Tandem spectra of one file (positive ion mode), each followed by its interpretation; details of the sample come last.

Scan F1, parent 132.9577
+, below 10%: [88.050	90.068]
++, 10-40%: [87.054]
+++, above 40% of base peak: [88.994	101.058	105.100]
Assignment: Likely inorganic or metal-containing ion. A better scan would help confirm this. tR 609 s.

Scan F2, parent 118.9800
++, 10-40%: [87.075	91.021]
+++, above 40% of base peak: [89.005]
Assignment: Likely inorganic or metal-containing ion. A better scan would help confirm this. tR 609 s.

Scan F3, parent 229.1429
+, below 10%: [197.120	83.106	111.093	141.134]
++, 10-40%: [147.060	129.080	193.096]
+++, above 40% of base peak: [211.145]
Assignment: Ion formula probably C12H21O4+. A better scan would help confirm this. Some main peaks are unassigned, so the spectrum may be mixed. tR 609 s.

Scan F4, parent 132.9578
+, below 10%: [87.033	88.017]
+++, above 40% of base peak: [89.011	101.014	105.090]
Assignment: Likely inorganic or metal-containing ion. A better scan would help confirm this. tR 608 s.

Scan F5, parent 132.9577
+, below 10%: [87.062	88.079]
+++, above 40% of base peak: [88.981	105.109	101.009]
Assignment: Likely inorganic or metal-containing ion. A better scan would help confirm this. tR 611 s.

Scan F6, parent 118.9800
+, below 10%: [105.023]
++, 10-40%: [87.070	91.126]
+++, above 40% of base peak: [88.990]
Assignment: Likely inorganic or metal-containing ion. A better scan would help confirm this. tR 610 s.

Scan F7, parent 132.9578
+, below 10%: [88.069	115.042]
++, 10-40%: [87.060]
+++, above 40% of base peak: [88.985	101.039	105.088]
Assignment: Likely inorganic or metal-containing ion. A better scan would help confirm this. tR 606 s.

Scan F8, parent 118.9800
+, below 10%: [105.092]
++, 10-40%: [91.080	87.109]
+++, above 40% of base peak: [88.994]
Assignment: Likely inorganic or metal-containing ion. A better scan would help confirm this. tR 612 s.

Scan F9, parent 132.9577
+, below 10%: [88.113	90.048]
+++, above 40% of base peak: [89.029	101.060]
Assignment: Likely inorganic or metal-containing ion. A better scan would help confirm this. tR 613 s.

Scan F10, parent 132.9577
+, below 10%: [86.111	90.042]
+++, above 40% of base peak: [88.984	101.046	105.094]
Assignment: Likely inorganic or metal-containing ion. A better scan would help confirm this. tR 610 s.

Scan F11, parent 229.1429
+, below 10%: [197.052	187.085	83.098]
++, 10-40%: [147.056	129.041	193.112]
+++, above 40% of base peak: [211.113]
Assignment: Composition C12H21O4+; not identified further. A better scan would help confirm this. Some main peaks are unassigned, so the spectrum may be mixed. tR 611 s.

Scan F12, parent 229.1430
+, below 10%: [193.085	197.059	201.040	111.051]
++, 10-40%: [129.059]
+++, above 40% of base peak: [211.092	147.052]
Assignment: Ion formula probably C12H21O4+. A better scan would help confirm this. Some main peaks are unassigned, so the spectrum may be mixed. tR 607 s.

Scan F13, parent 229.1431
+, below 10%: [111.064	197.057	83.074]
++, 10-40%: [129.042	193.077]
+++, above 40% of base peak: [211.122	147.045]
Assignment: Ion formula probably C12H21O4+. A better scan would help confirm this. Some main peaks are unassigned, so the spectrum may be mixed. tR 608 s.

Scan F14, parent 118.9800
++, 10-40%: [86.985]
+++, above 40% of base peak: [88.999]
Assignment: Likely inorganic or metal-containing ion. A better scan would help confirm this. tR 606 s.

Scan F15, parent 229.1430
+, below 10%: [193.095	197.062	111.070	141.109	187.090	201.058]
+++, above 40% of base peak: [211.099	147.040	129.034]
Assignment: Ion formula probably C12H21O4+. A better scan would help confirm this. Some main peaks are unassigned, so the spectrum may be mixed. tR 612 s.

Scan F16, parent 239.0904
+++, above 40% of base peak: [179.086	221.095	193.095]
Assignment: Ion formula probably C12H15O5+. A better scan would help confirm this. Some main peaks are unassigned, so the spectrum may be mixed. tR 610 s.

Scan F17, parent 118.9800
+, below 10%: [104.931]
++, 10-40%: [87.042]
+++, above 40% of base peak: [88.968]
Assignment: Likely inorganic or metal-containing ion. tR 611 s.

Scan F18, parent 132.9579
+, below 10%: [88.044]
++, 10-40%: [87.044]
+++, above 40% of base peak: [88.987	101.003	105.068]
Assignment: Likely inorganic or metal-containing ion. A better scan would help confirm this. tR 607 s.

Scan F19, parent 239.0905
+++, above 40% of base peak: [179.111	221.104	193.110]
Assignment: Composition C12H15O5+; not identified further. A better scan would help confirm this. Some main peaks are unassigned, so the spectrum may be mixed. tR 611 s.

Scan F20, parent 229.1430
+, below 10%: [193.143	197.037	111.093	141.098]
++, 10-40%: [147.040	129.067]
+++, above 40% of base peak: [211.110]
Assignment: Ion formula probably C12H21O4+. A better scan would help confirm this. Some main peaks are unassigned, so the spectrum may be mixed. tR 609 s.

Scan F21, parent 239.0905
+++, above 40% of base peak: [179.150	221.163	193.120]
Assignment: Ion formula probably C12H15O5+. A better scan would help confirm this. Some main peaks are unassigned, so the spectrum may be mixed. tR 612 s.

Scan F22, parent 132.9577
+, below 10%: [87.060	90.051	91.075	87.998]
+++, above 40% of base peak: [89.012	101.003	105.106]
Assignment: Likely inorganic or metal-containing ion. A better scan would help confirm this. tR 612 s.

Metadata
Organism: Homo sapiens
Instrument: LTQ Orbitrap Velos (Thermo Scientific)
Preparation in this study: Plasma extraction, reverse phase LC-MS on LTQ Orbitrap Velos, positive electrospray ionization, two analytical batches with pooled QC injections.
This injection: material: maternal plasma
Dataset: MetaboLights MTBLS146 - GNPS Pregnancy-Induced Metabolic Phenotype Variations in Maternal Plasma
Tags: Homo sapiens
